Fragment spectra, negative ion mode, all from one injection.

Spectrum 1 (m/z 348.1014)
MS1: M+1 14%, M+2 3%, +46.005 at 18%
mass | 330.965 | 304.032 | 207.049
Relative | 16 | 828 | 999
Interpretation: [M-H]- of C16H19N3O4S; probably Ampicillin, CC1(C)SC2C(NC(=O)C(N)c3ccccc3)C(=O)N2C1C(=O)O or a near isomer. This scan alone may not settle the call. It comes off at 15.3 min. Energy setting: 35.
Peaks: m/z 207.049 C11H11O2S-
Candidates for C16H19N3O4S [M-H]-, with the chance of each: Ampicillin, CC1(C)SC2C(NC(=O)C(N)c3ccccc3)C(=O)N2C1C(=O)O (0.16); none of these (0.84)

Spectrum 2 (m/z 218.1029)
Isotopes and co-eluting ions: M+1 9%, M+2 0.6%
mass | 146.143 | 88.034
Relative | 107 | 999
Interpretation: Tentative composition C9H16NO5-. This scan alone may not settle the call. Some main peaks are unassigned, so the spectrum may be mixed. It comes off at 15.1 min. Energy setting: 35.

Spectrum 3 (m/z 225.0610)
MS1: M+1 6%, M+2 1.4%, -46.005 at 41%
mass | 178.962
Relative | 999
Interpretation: Tentative composition C7H13O8-. Another ion of the same compound would help confirm this. Some main peaks are unassigned, so the spectrum may be mixed. It comes off at 15.3 min. Energy setting: 35.

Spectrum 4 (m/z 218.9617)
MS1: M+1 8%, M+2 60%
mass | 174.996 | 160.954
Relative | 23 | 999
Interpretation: Tentative composition C8H5Cl2O3-. Some main peaks are unassigned, so the spectrum may be mixed. It comes off at 15.3 min. Energy setting: 35.

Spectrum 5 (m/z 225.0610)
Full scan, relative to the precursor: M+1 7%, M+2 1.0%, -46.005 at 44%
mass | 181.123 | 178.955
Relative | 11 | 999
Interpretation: Tentative composition C7H13O8-. Another ion of the same compound would help confirm this. Some main peaks are unassigned, so the spectrum may be mixed. It comes off at 15.3 min. Energy setting: 35.

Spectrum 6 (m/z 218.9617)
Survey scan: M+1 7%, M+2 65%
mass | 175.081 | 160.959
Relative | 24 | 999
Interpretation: Ion formula C8H5Cl2O3-; adduct and structure open. Some main peaks are unassigned, so the spectrum may be mixed. It comes off at 15.3 min. Energy setting: 35.

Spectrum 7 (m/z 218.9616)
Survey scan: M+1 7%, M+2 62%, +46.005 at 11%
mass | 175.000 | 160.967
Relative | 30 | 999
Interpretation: Ion formula C8H5Cl2O3-; adduct and structure open. This scan alone may not settle the call. Some main peaks are unassigned, so the spectrum may be mixed. It comes off at 15.4 min. Energy setting: 35.

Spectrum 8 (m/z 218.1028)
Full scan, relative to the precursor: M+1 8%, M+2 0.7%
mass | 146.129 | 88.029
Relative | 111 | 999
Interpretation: Tentative composition C9H16NO5-. This scan alone may not settle the call. Some main peaks are unassigned, so the spectrum may be mixed. It comes off at 15.1 min. Energy setting: 35.

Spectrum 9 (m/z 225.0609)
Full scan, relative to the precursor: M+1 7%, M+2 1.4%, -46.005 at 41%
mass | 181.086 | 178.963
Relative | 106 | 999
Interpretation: Tentative composition C7H13O8-. Another ion of the same compound would help confirm this. Some main peaks are unassigned, so the spectrum may be mixed. It comes off at 15.1 min. Energy setting: 35.

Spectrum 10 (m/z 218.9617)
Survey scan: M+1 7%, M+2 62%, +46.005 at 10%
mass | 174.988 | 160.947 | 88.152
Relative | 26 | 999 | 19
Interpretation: Tentative composition C8H5Cl2O3-. This scan alone may not settle the call. Some main peaks are unassigned, so the spectrum may be mixed. It comes off at 15.2 min. Energy setting: 35.

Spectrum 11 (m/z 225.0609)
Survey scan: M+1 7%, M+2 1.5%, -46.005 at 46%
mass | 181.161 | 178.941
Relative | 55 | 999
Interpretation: Tentative composition C7H13O8-. Another ion of the same compound would help confirm this. Some main peaks are unassigned, so the spectrum may be mixed. It comes off at 15.1 min. Energy setting: 35.

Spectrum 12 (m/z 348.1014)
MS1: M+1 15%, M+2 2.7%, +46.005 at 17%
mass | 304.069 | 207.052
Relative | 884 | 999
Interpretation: [M-H]- of C16H19N3O4S; probably Ampicillin, CC1(C)SC2C(NC(=O)C(N)c3ccccc3)C(=O)N2C1C(=O)O or a near isomer. This scan alone may not settle the call. It comes off at 15.4 min. Energy setting: 35.
Candidates for C16H19N3O4S [M-H]-, with the chance of each: Ampicillin, CC1(C)SC2C(NC(=O)C(N)c3ccccc3)C(=O)N2C1C(=O)O (0.16); none of these (0.84)

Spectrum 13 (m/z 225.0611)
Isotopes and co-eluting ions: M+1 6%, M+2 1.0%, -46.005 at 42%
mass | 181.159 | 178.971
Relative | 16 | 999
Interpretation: Tentative composition C7H13O8-. Another ion of the same compound would help confirm this. Some main peaks are unassigned, so the spectrum may be mixed. It comes off at 15.2 min. Energy setting: 35.

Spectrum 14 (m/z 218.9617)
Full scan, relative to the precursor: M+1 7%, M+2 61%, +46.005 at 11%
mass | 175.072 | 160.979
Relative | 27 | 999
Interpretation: Tentative composition C8H5Cl2O3-. Some main peaks are unassigned, so the spectrum may be mixed. It comes off at 15.3 min. Energy setting: 35.

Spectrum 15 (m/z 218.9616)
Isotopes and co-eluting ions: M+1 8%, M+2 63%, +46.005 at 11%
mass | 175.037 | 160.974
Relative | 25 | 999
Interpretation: Tentative composition C8H5Cl2O3-. Some main peaks are unassigned, so the spectrum may be mixed. It comes off at 15.4 min. Energy setting: 35.

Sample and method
Listed for the study as a whole: Jatropha curcas, blank sample
Mass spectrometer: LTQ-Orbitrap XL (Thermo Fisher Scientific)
Sample metadata: tissue: fruit; isolate: KDRI2022_SE15_JC0002; dev stage: stage 2; organism: Jatropha curcas
Study: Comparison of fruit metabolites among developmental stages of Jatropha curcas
